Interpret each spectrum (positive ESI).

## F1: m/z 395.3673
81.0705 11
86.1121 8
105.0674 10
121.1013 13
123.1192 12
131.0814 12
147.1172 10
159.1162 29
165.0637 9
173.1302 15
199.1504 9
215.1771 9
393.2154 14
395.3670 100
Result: Tentative composition C29H47+. Retention time: 544 s.

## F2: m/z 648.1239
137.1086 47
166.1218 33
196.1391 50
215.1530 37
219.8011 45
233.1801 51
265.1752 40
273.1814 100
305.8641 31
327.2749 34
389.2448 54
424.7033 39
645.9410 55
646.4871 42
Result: Tentative composition C27H28NaO17+. The selected precursor is its M+1 isotope peak. Retention time: 557 s.

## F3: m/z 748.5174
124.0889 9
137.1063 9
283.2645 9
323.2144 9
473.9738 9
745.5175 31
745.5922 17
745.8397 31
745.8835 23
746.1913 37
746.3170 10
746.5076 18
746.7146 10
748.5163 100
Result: By mass alone: 137.1063 C8H13N2+. No formula scored well. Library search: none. Retention time: 566 s.

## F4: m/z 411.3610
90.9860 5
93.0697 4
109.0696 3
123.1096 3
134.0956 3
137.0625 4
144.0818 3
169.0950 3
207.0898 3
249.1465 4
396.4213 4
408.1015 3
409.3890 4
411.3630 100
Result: Tentative composition C29H47O+. This scan alone may not settle the call. Retention time: 567 s.

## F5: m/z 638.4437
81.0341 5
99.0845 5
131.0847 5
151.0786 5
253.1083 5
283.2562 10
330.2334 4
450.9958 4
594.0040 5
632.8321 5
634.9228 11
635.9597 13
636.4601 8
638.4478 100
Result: By mass alone: 131.0847 C10H11+, 81.0341 C5H5O+. No formula scored well. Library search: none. Retention time: 575 s.

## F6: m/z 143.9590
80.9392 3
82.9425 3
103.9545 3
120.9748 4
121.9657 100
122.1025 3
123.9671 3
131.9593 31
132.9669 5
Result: Reads as inorganic or metal-containing ion. Retention time: 583 s.

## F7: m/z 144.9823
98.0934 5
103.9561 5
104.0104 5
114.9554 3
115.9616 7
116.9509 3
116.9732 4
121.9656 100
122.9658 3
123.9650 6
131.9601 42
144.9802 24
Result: Reads as inorganic or metal-containing ion. Retention time: 588 s.

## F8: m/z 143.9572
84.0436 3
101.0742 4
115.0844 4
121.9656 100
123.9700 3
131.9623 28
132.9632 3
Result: Reads as inorganic or metal-containing ion. Retention time: 592 s.
